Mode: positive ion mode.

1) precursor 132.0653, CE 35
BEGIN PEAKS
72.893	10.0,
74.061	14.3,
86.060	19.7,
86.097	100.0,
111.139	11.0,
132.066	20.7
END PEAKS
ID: Ion formula C5H10NO3+; adduct and structure open. A better scan would help confirm this. Much of the strong signal is not assigned to this ion. The spectrum may be mixed. It comes off at 605 s.

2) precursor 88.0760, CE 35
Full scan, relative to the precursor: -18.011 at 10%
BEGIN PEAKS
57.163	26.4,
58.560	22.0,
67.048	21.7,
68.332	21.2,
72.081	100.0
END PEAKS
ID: Ion formula C4H10NO+; adduct and structure open. A better scan would help confirm this. It comes off at 606 s.

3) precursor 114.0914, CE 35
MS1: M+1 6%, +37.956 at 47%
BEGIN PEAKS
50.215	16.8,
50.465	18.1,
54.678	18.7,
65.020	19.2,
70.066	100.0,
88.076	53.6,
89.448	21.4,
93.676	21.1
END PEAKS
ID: C6H12NO+; most likely C6H11NO as [M+H]+. No structure assigned. Estimated probability 0.72. It comes off at 609 s.
Chance of each structure for C6H11NO [M+H]+: 2,4,5-trimethyl-2,5-dihydro-1,3-oxazole, CC1=NC(C)OC1C: 0.26 | something else: 0.74
Peak formulas, by exact mass: 70.066 C4H8N+ (C2H4O lost) | 88.076 C4H10NO+ (C2H2 lost)

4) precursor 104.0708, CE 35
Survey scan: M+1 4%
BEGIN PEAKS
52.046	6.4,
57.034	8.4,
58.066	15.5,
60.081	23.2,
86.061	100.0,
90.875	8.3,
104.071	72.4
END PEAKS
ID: [M+H]+ of C4H9NO2; best candidate, uncertain: 3-aminoisobutanoic acid, CC(CN)C(=O)O. Estimated probability 0.61. It comes off at 609 s.
Chance of each structure for C4H9NO2 [M+H]+: 3-aminoisobutanoic acid, CC(CN)C(=O)O: 0.61 | something else: 0.39
Peak formulas, by exact mass: 57.034 C3H5O+ (CH5NO lost) | 58.066 C3H8N+ (CH2O2 lost) | 60.081 C3H10N+ (CO2 lost) | 86.061 C4H8NO+ (H2O lost) | 104.071 C4H10NO2+ precursor

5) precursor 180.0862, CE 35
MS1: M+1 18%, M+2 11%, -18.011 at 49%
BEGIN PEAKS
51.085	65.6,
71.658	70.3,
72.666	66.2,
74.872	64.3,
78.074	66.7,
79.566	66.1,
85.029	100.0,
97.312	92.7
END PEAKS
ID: Ion formula probably C6H14NO5+. A better scan would help confirm this. Much of the strong signal is not assigned to this ion. It comes off at 612 s.

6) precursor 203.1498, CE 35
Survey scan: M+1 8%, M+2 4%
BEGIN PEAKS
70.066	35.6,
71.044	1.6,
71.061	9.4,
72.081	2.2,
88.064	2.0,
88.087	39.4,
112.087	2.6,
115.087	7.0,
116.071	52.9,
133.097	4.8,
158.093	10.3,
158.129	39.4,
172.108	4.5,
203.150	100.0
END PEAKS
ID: [M+H]+ of C8H18N4O2; best candidate, uncertain: Symmetric dimethylarginine, CN=C(NC)NCCCC(N)C(=O)O. Estimated probability 0.53. It comes off at 615 s.
Chance of each structure for C8H18N4O2 [M+H]+: Symmetric dimethylarginine, CN=C(NC)NCCCC(N)C(=O)O: 0.53 | N,N-dimethylarginine, [H]N=C(NCCCC(N)C(=O)O)N(C)C: 0.12 | something else: 0.35
Peak formulas, by exact mass: 70.066 C4H8N+ | 71.061 C3H7N2+ | 72.081 C4H10N+ | 88.087 C3H10N3+ | 112.087 C5H10N3+ (C3H9NO2 lost) | 115.087 C5H11N2O+ (C3H8N2O lost) | 116.071 C5H10NO2+ (C3H9N3 lost) | 133.097 C5H13N2O2+ (C3H6N2 lost) | 158.093 C6H12N3O2+ (C2H7N lost) | 158.129 C7H16N3O+ (CH3NO lost) | 172.108 C7H14N3O2+ (CH5N lost) | 203.150 C8H19N4O2+ precursor

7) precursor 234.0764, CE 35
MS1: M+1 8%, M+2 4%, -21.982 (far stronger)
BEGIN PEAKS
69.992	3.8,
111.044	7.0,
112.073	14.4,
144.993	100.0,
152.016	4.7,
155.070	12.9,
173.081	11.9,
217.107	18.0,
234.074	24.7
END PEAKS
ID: [M+Na]+ of C7H17NO4S; best candidate, uncertain: C[N+](C)(CCO)CCCS(=O)(=O)[O-]. Estimated probability 0.59. It comes off at 619 s.
Chance of each structure for C7H17NO4S [M+Na]+: C[N+](C)(CCO)CCCS(=O)(=O)[O-]: 0.59 | something else: 0.41
Peak formulas, by exact mass: 111.044 C6H7O2+ | 112.073 C4H11NNaO+ | 144.993 C3H6NaO3S+ (C4H11NO lost) | 234.074 C7H17NNaO4S+ precursor

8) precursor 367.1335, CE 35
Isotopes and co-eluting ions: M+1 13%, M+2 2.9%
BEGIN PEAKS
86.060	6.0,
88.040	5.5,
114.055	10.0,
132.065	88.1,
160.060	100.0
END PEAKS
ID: [M+H]+ of C13H22N2O10; best candidate, uncertain: O=C(O)CN(CCN(CC(=O)O)CC(=O)OCC(O)CO)CC(=O)O. Likely class: Carboxylic acids and derivatives. Estimated probability 0.55. It comes off at 623 s.
Chance of each structure for C13H22N2O10 [M+H]+: O=C(O)CN(CCN(CC(=O)O)CC(=O)OCC(O)CO)CC(=O)O: 0.55 | O=C(O)CN(CCOCOCCN(CC(=O)O)CC(=O)O)CC(=O)O (in silico): 0.05 | something else: 0.40
Peak formulas, by exact mass: 86.060 C4H8NO+ | 88.040 C3H6NO2+ | 114.055 C5H8NO2+ | 132.065 C5H10NO3+ | 160.060 C6H10NO4+

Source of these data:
Source: Mus musculus
Instrument: Thermo Q Exactive Orbitrap
Run details: genotype: Akita diabetic dam; material: maternal serum; health: diabetic pregnancy (hyperglycemic); treatment: 13C-glucose infusion of dam for 3 hours; time: embryonic day 12; chromatography: HILIC; SeQuant ZIC-HILIC (150 x 2.1mm,5um)
Study: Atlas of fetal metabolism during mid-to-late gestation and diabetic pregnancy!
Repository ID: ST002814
